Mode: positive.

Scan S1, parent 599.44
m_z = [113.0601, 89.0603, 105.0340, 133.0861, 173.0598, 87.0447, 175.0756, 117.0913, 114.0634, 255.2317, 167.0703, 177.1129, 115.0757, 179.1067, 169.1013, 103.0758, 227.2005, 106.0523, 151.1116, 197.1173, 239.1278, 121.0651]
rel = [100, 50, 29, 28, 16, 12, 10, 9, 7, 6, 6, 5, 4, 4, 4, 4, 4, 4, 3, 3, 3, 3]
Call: Fragments with one fitting formula: 117.0913 C6H13O2+, 113.0601 C6H9O2+, 89.0603 C4H9O2+, 87.0447 C4H7O2+. Elutes at 17.3 min.

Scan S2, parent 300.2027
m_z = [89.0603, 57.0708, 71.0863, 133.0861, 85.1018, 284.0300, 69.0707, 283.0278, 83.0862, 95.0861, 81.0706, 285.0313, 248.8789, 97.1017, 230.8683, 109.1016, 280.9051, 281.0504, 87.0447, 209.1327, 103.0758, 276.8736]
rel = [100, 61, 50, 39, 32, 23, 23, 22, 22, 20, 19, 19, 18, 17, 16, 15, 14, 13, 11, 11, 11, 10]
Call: Fragments with one fitting formula: 97.1017 C7H13+, 95.0861 C7H11+, 89.0603 C4H9O2+, 87.0447 C4H7O2+, 85.1018 C6H13+, 83.0862 C6H11+, 81.0706 C6H9+, 71.0863 C5H11+, 69.0707 C5H9+. Elutes at 17.3 min.

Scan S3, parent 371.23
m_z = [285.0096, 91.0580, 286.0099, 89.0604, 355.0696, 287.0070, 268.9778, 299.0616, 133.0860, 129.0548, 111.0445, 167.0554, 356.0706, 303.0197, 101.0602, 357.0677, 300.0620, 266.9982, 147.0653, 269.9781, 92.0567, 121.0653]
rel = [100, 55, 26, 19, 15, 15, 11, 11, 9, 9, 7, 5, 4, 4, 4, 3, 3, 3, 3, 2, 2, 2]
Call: Likely siloxane background ion. Elutes at 17.3 min.

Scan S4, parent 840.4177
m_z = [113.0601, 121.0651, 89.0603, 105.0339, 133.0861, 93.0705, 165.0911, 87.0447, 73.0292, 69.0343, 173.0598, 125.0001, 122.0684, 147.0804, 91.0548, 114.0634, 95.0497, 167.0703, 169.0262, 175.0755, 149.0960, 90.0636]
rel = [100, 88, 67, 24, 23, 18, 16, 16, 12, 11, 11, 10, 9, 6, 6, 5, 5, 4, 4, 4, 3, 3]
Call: Fragments with one fitting formula: 121.0651 C8H9O+, 113.0601 C6H9O2+, 95.0497 C6H7O+, 93.0705 C7H9+, 91.0548 C7H7+, 89.0603 C4H9O2+, 87.0447 C4H7O2+, 73.0292 C3H5O2+, 69.0343 C4H5O+. Elutes at 17.3 min.

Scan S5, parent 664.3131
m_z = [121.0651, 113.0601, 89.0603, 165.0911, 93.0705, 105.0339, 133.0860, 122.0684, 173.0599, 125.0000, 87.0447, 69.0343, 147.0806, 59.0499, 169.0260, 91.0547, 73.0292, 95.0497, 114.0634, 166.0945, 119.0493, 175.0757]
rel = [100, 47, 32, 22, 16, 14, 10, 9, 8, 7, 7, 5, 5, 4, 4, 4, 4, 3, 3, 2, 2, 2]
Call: Fragments with one fitting formula: 121.0651 C8H9O+, 113.0601 C6H9O2+, 93.0705 C7H9+, 89.0603 C4H9O2+, 87.0447 C4H7O2+, 69.0343 C4H5O+. Elutes at 17.3 min.

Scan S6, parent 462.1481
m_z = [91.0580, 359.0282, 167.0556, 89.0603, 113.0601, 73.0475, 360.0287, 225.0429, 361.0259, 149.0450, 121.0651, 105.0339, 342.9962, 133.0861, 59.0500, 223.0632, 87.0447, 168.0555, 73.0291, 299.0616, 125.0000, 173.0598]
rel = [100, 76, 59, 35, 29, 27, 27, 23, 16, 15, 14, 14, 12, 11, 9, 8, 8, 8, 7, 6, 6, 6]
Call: Likely siloxane background ion. Elutes at 17.3 min.

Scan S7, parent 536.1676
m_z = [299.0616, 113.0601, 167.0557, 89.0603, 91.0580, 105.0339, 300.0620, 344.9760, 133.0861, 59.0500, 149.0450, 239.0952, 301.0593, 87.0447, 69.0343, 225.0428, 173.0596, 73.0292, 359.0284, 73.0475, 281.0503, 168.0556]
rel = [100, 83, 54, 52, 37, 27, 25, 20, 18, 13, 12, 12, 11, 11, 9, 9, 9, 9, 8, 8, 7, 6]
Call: Fragments with one fitting formula: 149.0450 C5H9O5+, 113.0601 C6H9O2+, 89.0603 C4H9O2+, 87.0447 C4H7O2+, 73.0292 C3H5O2+, 69.0343 C4H5O+. Elutes at 17.3 min.

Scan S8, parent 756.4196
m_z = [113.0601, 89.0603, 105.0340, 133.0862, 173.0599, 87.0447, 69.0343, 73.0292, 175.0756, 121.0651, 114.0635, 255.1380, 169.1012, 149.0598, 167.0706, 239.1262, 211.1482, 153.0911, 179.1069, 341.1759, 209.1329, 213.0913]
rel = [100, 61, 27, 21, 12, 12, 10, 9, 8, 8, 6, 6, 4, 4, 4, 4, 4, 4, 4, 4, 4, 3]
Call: Fragments with one fitting formula: 121.0651 C8H9O+, 113.0601 C6H9O2+, 89.0603 C4H9O2+, 87.0447 C4H7O2+, 73.0292 C3H5O2+, 69.0343 C4H5O+. Elutes at 17.3 min.

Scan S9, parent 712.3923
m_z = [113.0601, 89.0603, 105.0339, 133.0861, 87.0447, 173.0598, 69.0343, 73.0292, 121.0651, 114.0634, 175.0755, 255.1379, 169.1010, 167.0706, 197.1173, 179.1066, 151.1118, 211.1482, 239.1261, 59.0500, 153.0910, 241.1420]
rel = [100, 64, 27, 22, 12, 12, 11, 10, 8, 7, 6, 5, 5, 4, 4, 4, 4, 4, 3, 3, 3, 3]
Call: Fragments with one fitting formula: 121.0651 C8H9O+, 113.0601 C6H9O2+, 89.0603 C4H9O2+, 87.0447 C4H7O2+, 73.0292 C3H5O2+, 69.0343 C4H5O+. Elutes at 17.3 min.

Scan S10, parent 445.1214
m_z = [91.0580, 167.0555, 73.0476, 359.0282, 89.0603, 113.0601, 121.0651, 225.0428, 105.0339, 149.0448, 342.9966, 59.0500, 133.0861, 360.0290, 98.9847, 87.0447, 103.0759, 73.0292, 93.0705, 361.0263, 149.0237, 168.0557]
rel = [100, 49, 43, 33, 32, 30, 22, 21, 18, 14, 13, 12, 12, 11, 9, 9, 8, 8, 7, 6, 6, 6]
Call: Fragments with one fitting formula: 121.0651 C8H9O+, 113.0601 C6H9O2+, 103.0759 C5H11O2+, 93.0705 C7H9+, 89.0603 C4H9O2+, 87.0447 C4H7O2+, 73.0292 C3H5O2+. Elutes at 17.3 min.

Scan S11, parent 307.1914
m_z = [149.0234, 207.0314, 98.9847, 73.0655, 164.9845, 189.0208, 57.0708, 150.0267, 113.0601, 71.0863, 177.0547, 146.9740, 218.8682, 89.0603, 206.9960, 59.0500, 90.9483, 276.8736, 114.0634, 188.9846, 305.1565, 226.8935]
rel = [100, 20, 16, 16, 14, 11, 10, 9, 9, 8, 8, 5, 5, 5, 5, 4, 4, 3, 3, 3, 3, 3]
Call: Fragments with one fitting formula: 113.0601 C6H9O2+, 73.0655 C4H9O+, 71.0863 C5H11+. Elutes at 17.3 min.

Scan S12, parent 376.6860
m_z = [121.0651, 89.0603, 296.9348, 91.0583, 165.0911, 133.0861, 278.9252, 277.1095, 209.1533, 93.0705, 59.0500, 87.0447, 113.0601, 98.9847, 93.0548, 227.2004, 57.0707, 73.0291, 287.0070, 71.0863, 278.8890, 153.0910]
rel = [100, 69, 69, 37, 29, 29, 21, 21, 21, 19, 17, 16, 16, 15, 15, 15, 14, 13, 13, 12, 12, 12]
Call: Fragments with one fitting formula: 121.0651 C8H9O+, 113.0601 C6H9O2+, 93.0705 C7H9+, 93.0548 C3H9O3+, 89.0603 C4H9O2+, 87.0447 C4H7O2+, 73.0291 C3H5O2+, 71.0863 C5H11+, 59.0500 C3H7O+. Elutes at 17.3 min.

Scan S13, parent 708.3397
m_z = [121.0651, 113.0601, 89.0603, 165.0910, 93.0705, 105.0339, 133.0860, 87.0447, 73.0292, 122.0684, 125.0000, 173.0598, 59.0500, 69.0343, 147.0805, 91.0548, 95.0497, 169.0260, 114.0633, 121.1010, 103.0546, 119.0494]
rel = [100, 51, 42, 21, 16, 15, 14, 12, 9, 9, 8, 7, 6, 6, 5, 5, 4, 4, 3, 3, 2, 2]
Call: Fragments with one fitting formula: 121.0651 C8H9O+, 113.0601 C6H9O2+, 93.0705 C7H9+, 91.0548 C7H7+, 89.0603 C4H9O2+, 87.0447 C4H7O2+, 73.0292 C3H5O2+, 69.0343 C4H5O+, 59.0500 C3H7O+. Elutes at 17.3 min.

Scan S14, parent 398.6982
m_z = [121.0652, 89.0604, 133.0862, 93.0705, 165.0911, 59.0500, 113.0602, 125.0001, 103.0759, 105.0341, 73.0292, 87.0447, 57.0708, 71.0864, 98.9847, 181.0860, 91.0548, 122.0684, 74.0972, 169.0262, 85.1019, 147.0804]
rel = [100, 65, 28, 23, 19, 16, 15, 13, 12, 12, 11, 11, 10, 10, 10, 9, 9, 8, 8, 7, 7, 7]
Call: Fragments with one fitting formula: 121.0652 C8H9O+, 113.0602 C6H9O2+, 103.0759 C5H11O2+, 93.0705 C7H9+, 91.0548 C7H7+, 89.0604 C4H9O2+, 87.0447 C4H7O2+, 85.1019 C6H13+, 74.0972 C4H12N+, 73.0292 C3H5O2+, 71.0864 C5H11+. Elutes at 17.3 min.

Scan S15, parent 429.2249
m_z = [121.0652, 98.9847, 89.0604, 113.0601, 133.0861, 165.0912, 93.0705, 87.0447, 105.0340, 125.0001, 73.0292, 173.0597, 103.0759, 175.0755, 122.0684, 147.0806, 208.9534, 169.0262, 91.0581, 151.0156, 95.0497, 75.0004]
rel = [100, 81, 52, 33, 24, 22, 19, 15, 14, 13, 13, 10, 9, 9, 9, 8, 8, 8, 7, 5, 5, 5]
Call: Fragments with one fitting formula: 121.0652 C8H9O+, 113.0601 C6H9O2+, 103.0759 C5H11O2+, 93.0705 C7H9+, 89.0604 C4H9O2+, 87.0447 C4H7O2+, 73.0292 C3H5O2+. Elutes at 17.4 min.

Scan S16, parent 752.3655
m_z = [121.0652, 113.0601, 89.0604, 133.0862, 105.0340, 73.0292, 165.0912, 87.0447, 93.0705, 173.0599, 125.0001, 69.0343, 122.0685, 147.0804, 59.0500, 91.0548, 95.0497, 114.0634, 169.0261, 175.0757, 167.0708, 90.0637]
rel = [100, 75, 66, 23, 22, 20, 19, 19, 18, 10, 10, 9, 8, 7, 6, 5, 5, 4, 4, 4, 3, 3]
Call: Fragments with one fitting formula: 121.0652 C8H9O+, 113.0601 C6H9O2+, 95.0497 C6H7O+, 93.0705 C7H9+, 91.0548 C7H7+, 89.0604 C4H9O2+, 87.0447 C4H7O2+, 73.0292 C3H5O2+, 69.0343 C4H5O+. Elutes at 17.4 min.

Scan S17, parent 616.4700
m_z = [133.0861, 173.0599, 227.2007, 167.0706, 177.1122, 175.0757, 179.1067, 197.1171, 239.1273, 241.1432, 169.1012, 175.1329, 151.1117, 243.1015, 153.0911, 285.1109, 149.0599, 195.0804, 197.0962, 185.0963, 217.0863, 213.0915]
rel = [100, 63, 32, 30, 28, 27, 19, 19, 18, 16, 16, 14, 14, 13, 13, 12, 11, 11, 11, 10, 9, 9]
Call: No confident match or formula. Elutes at 17.4 min.

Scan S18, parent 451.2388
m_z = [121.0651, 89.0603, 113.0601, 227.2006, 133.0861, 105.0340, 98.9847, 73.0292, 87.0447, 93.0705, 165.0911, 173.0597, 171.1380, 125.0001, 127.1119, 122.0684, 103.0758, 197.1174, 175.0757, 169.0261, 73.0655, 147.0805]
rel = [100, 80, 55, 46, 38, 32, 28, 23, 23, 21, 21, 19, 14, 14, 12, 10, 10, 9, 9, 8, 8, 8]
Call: Fragments with one fitting formula: 127.1119 C8H15O+, 121.0651 C8H9O+, 113.0601 C6H9O2+, 103.0758 C5H11O2+, 93.0705 C7H9+, 89.0603 C4H9O2+, 87.0447 C4H7O2+, 73.0655 C4H9O+, 73.0292 C3H5O2+. Elutes at 17.4 min.

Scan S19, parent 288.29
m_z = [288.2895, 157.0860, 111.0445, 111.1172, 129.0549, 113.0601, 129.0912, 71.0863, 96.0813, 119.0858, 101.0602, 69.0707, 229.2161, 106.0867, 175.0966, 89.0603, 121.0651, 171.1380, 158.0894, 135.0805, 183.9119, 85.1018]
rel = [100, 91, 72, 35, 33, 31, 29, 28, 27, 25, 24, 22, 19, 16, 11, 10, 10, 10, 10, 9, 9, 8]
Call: Fragments with one fitting formula: 106.0867 C4H12NO2+, 89.0603 C4H9O2+, 85.1018 C6H13+, 71.0863 C5H11+, 69.0707 C5H9+. Elutes at 17.4 min.

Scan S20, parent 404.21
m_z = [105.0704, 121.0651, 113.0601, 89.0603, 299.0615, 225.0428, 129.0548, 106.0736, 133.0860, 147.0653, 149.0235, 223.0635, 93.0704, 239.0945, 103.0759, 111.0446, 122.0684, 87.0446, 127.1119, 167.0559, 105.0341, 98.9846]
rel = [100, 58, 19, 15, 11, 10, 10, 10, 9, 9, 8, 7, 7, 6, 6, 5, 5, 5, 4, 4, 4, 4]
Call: Fragments with one fitting formula: 129.0548 C6H9O3+, 121.0651 C8H9O+, 113.0601 C6H9O2+, 111.0446 C6H7O2+, 105.0704 C8H9+, 103.0759 C5H11O2+, 93.0704 C7H9+, 89.0603 C4H9O2+. Elutes at 17.4 min.

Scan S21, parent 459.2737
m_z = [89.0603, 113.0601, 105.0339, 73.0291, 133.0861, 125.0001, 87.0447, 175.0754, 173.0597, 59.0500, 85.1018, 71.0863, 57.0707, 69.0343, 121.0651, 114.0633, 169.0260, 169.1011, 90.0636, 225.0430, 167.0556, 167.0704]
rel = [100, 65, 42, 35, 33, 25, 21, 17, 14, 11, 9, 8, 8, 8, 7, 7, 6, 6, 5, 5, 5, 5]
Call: Fragments with one fitting formula: 121.0651 C8H9O+, 113.0601 C6H9O2+, 89.0603 C4H9O2+, 87.0447 C4H7O2+, 85.1018 C6H13+, 73.0291 C3H5O2+, 71.0863 C5H11+, 69.0343 C4H5O+, 59.0500 C3H7O+. Elutes at 17.4 min.

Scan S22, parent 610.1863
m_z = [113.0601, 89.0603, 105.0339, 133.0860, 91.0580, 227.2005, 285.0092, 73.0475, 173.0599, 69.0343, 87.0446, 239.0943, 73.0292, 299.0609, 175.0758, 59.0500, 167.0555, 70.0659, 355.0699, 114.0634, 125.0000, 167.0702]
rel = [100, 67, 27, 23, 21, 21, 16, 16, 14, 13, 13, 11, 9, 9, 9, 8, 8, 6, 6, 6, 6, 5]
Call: Fragments with one fitting formula: 113.0601 C6H9O2+, 89.0603 C4H9O2+, 87.0446 C4H7O2+, 73.0292 C3H5O2+, 70.0659 C4H8N+, 69.0343 C4H5O+. Elutes at 17.4 min.

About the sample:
Source: Theonella swinhoei
Acquired on: Q Exactive
Material: whole sponge
Strain: yellow chemotype
Project: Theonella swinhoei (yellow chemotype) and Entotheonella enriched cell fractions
